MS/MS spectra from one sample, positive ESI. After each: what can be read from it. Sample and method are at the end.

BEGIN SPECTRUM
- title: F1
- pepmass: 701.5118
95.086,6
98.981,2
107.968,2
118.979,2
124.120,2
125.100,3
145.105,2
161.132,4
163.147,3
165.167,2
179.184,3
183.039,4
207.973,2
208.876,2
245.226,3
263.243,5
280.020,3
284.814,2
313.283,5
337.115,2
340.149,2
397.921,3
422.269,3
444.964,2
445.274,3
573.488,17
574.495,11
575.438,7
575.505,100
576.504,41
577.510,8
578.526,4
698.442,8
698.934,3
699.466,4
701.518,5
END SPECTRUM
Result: C39H74O8P+; most likely C39H73O8P as [M+H]+. No structure assigned. Confidence 0.74. Eluted at 12.8 min.
Possible structures for C39H73O8P [M+H]+ (probability): 1-palmitoyl-2-linoleoyl-glycero-3-phosphoethanol, CCCCCC=CCC=CCCCCCCCC(=O)OC(COC(=O)CCCCCCCCCCCCCCC)COP(=O)(O)OCC (30%); CCCCCC=CCC=CCCCCCCCC(=O)OCC(COP(=O)(O)OCC)OC(=O)CCCCCCCCCCCCCCC (9%); not listed (61%)
Peak formulas, by exact mass: 701.518 C39H74O8P+ precursor; 575.505 C37H67O4+; 574.495 C37H66O4+•; 573.488 C37H65O4+; 95.086 C7H11+

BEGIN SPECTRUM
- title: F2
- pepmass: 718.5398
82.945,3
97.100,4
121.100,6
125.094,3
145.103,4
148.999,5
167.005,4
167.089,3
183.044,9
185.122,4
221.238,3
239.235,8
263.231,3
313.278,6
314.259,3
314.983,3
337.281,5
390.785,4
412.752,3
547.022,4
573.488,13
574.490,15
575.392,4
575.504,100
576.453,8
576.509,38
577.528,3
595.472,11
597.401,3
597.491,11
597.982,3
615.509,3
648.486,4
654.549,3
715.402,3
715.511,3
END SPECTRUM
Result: Likely 1-palmitoyl-2-linoleoyl-glycero-3-phosphoethanol, CCCCCC=CCC=CCCCCCCCC(=O)OC(COC(=O)CCCCCCCCCCCCCCC)COP(=O)(O)OCC or a close isomer (C39H73O8P, [M+NH4]+). Confidence 0.75. Eluted at 12.8 min.
Possible structures for C39H73O8P [M+NH4]+ (probability): 1-palmitoyl-2-linoleoyl-glycero-3-phosphoethanol, CCCCCC=CCC=CCCCCCCCC(=O)OC(COC(=O)CCCCCCCCCCCCCCC)COP(=O)(O)OCC (31%); not listed (69%)
Peak formulas, by exact mass: 595.472 C32H68O7P+; 575.504 C37H67O4+; 573.488 C37H65O4+; 183.044 C12H7O2+

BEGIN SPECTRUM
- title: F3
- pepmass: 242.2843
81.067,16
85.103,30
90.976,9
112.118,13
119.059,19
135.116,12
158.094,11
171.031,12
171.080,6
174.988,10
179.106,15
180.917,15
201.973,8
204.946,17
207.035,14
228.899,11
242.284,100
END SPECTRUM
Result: Ion formula probably C16H36N+. Some main peaks are unassigned, so the spectrum may be mixed. Eluted at 12.9 min.

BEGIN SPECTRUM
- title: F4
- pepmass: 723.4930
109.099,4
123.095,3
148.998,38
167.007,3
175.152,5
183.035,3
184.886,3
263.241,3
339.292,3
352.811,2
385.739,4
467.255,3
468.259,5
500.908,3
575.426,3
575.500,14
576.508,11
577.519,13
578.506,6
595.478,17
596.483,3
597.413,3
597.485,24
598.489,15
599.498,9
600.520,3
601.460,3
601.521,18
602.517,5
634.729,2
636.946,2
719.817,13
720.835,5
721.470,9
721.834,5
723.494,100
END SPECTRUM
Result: Likely 1-palmitoyl-2-linoleoyl-glycero-3-phosphoethanol, CCCCCC=CCC=CCCCCCCCC(=O)OC(COC(=O)CCCCCCCCCCCCCCC)COP(=O)(O)OCC or a close isomer (C39H73O8P, [M+Na]+). Confidence 0.75. Eluted at 12.9 min.
Possible structures for C39H73O8P [M+Na]+ (probability): 1-palmitoyl-2-linoleoyl-glycero-3-phosphoethanol, CCCCCC=CCC=CCCCCCCCC(=O)OC(COC(=O)CCCCCCCCCCCCCCC)COP(=O)(O)OCC (20%); CCCC=CCC=CCCCCCCCC(=O)OC(COC(=O)CCCCCCCCCCCCCCCCC)COP(=O)(O)OCC (4%); CCCCCC=CCC=CCCCCCCCC(=O)OC(COC(=O)C(C)CCCCCCCCCCCCC)COP(=O)(O)OCC (4%); CCCCC=CCC=CCCCCCCCC(=O)OC(COC(=O)CCCCCCCCCCCCCCCC)COP(=O)(O)OCC (4%); CCCCCC=CCC=CCCCCCCCCCCCC(=O)OC(COC(=O)CCCCCCCCCCC)COP(=O)(O)OCC (4%); not listed (64%)
Peak formulas, by exact mass: 723.494 C39H73NaO8P+ precursor; 575.500 C35H68NaO4+; 467.255 C23H41NaO6P+; 167.007 C2H9NaO5P+; 148.998 C2H7NaO4P+

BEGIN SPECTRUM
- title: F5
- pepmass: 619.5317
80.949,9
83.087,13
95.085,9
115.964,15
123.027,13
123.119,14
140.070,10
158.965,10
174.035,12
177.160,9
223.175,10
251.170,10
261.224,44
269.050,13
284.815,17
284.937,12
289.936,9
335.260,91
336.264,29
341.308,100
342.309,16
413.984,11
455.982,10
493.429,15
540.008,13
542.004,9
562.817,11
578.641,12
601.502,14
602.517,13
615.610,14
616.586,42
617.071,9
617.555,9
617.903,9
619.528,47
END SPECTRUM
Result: Ion formula probably C39H71O5+. Some main peaks are unassigned, so the spectrum may be mixed. Eluted at 12.9 min.

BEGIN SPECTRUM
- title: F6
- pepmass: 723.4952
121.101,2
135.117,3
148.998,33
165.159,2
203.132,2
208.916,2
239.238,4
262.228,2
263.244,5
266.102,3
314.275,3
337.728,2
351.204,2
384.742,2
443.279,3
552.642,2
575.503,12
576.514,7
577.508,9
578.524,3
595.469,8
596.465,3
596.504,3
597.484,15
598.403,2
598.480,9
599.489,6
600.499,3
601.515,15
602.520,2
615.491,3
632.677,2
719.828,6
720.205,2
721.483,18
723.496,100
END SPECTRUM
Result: Tentatively 1-palmitoyl-2-linoleoyl-glycero-3-phosphoethanol, CCCCCC=CCC=CCCCCCCCC(=O)OC(COC(=O)CCCCCCCCCCCCCCC)COP(=O)(O)OCC or a related isomer (C39H73O8P, [M+Na]+). Confidence 0.58. Eluted at 12.9 min.
Possible structures for C39H73O8P [M+Na]+ (probability): 1-palmitoyl-2-linoleoyl-glycero-3-phosphoethanol, CCCCCC=CCC=CCCCCCCCC(=O)OC(COC(=O)CCCCCCCCCCCCCCC)COP(=O)(O)OCC (31%); not listed (69%)
Peak formulas, by exact mass: 723.496 C39H73NaO8P+ precursor; 615.491 C37H69NaO3P+; 601.515 C37H70NaO4+; 576.514 C37H68O4+•; 239.238 C16H31O+; 148.998 C2H7NaO4P+; 135.117 C10H15+; 121.101 C9H13+

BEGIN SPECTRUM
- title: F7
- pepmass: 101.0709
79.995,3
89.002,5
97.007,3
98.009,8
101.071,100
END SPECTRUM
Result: Ion formula probably C4H9N2O+. A better scan would help confirm this. Eluted at 12.9 min.

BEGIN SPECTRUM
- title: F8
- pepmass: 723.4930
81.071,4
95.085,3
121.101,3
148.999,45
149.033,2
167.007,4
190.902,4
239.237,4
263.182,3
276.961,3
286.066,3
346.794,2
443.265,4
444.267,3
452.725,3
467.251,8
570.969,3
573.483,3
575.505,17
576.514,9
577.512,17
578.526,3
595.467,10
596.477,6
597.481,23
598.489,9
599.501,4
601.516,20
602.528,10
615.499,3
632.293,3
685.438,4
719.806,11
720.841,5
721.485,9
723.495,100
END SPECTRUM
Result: Ion formula probably C39H73NaO8P+. A better scan would help confirm this. Eluted at 12.9 min.

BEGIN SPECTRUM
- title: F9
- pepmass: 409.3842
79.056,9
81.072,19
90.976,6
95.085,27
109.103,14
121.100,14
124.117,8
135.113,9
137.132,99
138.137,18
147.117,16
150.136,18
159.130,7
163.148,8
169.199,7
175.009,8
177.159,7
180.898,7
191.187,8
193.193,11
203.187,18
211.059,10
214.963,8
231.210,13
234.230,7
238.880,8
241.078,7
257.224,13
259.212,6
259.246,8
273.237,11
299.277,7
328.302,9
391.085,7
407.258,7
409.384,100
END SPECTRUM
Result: Ion formula C30H49+; adduct and structure open. A better scan would help confirm this. Eluted at 13.0 min.

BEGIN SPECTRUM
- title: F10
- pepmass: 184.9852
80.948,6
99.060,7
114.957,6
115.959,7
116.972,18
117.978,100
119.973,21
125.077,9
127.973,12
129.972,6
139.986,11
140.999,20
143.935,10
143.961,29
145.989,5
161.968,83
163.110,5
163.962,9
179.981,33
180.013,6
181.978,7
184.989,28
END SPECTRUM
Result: Reads as inorganic or metal-containing ion. Confidence 0.80. Eluted at 13.0 min.

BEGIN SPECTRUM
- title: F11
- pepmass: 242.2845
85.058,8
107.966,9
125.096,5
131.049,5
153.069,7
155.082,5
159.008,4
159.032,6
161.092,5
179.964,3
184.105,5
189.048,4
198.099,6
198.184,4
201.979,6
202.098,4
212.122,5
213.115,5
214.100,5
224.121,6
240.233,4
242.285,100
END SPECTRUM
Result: Ion formula C16H36N+; adduct and structure open. Eluted at 13.0 min.

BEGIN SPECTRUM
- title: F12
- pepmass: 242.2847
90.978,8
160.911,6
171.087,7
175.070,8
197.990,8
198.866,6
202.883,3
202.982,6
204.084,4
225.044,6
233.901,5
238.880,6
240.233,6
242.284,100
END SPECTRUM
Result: Ion formula probably C16H36N+. Eluted at 13.0 min.

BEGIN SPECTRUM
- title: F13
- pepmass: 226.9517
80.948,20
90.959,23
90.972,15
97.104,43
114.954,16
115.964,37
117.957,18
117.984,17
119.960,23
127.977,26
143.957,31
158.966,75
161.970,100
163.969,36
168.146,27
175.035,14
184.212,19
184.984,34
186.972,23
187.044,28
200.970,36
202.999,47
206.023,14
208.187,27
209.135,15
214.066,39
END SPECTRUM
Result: Reads as inorganic or metal-containing ion. Confidence 0.65. Eluted at 13.0 min.

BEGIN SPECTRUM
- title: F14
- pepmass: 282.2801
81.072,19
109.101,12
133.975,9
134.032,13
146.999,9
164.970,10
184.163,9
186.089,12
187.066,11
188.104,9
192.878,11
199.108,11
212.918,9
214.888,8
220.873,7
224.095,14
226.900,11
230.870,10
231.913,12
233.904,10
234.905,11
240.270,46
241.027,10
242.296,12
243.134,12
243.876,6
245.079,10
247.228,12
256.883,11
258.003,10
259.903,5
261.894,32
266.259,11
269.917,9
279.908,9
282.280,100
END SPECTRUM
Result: Ion formula probably C18H36NO+. Some main peaks are unassigned, so the spectrum may be mixed. Eluted at 13.1 min.

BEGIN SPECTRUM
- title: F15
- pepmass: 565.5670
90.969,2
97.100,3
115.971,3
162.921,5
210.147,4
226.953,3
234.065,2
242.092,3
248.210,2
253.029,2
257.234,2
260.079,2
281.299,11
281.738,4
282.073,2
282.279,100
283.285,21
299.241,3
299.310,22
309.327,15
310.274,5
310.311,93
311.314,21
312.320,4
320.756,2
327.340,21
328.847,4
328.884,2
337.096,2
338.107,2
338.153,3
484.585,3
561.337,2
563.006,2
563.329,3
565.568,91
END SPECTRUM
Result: Likely N-[2-(hexadecanoylamino)ethyl]octadecanamide, CCCCCCCCCCCCCCCCCC(=O)NCCNC(=O)CCCCCCCCCCCCCCC or a close isomer (C36H72N2O2, [M+H]+). A better scan would help confirm this. Confidence 0.74. Eluted at 13.1 min.
Possible structures for C36H72N2O2 [M+H]+ (probability): N-[2-(hexadecanoylamino)ethyl]octadecanamide, CCCCCCCCCCCCCCCCCC(=O)NCCNC(=O)CCCCCCCCCCCCCCC (74%); not listed (26%)
Peak formulas, by exact mass: 565.568 C36H73N2O2+ precursor; 310.311 C20H40NO+; 310.274 C19H36NO2+; 309.327 C20H41N2+; 282.279 C18H36NO+

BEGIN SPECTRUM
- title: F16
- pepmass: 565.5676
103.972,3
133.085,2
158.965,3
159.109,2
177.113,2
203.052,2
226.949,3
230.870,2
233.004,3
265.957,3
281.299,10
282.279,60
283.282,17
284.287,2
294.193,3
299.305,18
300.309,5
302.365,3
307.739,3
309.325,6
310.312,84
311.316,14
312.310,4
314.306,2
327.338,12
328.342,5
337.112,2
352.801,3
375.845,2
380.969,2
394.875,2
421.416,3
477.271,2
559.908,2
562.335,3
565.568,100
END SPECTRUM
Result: Likely N-[2-(hexadecanoylamino)ethyl]octadecanamide, CCCCCCCCCCCCCCCCCC(=O)NCCNC(=O)CCCCCCCCCCCCCCC or a close isomer (C36H72N2O2, [M+H]+). A better scan would help confirm this. Confidence 0.74. Eluted at 13.1 min.
Possible structures for C36H72N2O2 [M+H]+ (probability): N-[2-(hexadecanoylamino)ethyl]octadecanamide, CCCCCCCCCCCCCCCCCC(=O)NCCNC(=O)CCCCCCCCCCCCCCC (74%); not listed (26%)
Peak formulas, by exact mass: 565.568 C36H73N2O2+ precursor; 327.338 C20H43N2O+; 310.312 C20H40NO+; 299.305 C18H39N2O+; 282.279 C18H36NO+

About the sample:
Organism: Citrus sinensis
Acquired on: maXis 4G
Preparation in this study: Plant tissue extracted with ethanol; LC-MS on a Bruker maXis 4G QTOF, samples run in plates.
Hlb disease rating: 2.5
Strain: Valencia
Health: Unclassified
Genotype: rootstock: Swingle
Material: Leaf
Title: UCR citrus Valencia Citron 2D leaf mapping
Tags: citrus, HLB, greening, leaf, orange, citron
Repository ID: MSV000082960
